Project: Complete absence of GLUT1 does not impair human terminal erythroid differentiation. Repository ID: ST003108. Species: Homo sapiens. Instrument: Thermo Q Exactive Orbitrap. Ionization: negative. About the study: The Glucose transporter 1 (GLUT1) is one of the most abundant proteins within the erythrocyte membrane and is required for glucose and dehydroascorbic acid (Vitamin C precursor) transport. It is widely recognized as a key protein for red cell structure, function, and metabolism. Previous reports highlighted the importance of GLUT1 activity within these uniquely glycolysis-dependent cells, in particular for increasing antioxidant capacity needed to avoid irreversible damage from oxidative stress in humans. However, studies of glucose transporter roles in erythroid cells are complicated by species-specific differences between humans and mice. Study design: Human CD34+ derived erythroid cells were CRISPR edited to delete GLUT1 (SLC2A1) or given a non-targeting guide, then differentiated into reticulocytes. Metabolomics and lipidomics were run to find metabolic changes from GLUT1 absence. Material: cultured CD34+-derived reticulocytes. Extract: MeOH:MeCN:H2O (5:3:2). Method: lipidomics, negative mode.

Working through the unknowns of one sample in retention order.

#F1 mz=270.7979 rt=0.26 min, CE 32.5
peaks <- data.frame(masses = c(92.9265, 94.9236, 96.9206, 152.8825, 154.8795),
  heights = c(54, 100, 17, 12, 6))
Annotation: Likely inorganic or metal-containing ion.

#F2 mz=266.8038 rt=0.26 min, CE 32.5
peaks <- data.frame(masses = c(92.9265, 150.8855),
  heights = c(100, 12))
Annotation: Probably not a sample metabolite as such: salt cluster ion, Cl5Na4-.

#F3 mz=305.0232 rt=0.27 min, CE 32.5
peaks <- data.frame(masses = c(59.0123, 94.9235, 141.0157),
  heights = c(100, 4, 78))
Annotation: Probably not a sample metabolite as such: salt cluster ion, C8H12O8Na3-.

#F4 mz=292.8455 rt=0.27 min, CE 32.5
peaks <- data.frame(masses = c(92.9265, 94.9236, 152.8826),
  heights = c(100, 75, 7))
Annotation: Likely inorganic or metal-containing ion.

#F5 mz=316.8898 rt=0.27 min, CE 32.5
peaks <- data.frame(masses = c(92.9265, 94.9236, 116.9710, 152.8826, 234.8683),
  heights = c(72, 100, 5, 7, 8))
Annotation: Likely inorganic or metal-containing ion.

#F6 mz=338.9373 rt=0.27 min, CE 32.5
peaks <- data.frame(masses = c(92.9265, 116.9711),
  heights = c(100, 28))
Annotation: Likely inorganic or metal-containing ion. This scan alone may not settle the call.

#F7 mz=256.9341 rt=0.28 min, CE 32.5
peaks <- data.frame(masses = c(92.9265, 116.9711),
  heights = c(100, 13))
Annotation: Likely inorganic or metal-containing ion. This scan alone may not settle the call.

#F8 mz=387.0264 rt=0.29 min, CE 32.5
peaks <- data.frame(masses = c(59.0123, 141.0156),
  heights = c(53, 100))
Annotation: Probably not a sample metabolite as such: salt cluster ion, C10H15O10Na4-.
